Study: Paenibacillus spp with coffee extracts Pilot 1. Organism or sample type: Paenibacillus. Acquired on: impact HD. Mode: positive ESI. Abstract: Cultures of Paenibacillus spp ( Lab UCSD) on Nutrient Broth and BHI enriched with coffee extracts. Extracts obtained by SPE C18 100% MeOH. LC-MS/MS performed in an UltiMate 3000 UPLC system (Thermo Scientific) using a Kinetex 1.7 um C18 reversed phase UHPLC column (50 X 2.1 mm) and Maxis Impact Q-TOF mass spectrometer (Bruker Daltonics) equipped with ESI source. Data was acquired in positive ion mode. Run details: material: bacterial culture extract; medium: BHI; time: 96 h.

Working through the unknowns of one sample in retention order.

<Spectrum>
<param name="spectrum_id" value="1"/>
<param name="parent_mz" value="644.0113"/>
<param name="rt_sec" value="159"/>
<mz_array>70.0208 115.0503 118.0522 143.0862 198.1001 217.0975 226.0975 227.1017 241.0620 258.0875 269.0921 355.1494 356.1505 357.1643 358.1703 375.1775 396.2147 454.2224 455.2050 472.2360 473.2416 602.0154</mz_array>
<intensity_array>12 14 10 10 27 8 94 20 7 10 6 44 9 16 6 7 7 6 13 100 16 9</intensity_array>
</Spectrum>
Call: By mass alone: 143.0862 C11H11+, 115.0503 C4H7N2O2+. No confident formula. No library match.

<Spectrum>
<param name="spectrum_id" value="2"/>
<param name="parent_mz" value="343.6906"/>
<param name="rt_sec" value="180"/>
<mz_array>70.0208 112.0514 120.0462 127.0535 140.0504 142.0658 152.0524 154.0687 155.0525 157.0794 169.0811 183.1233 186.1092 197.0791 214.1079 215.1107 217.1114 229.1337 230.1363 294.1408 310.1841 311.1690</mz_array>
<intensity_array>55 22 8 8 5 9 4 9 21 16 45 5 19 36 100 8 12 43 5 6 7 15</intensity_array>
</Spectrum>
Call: By mass alone: 142.0658 C10H8N+, 127.0535 C10H7+. No confident formula. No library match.

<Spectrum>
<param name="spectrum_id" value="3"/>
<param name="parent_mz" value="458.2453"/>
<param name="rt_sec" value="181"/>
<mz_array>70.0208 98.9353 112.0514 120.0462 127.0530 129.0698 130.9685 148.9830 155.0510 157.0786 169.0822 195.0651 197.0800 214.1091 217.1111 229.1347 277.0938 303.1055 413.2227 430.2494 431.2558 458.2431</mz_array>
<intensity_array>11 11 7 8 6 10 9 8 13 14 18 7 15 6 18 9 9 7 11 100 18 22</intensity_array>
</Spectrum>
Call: Mass differences fit CO to 430.2494, CH3NO to 413.2227. By mass alone: 129.0698 C10H9+. No confident formula. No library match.
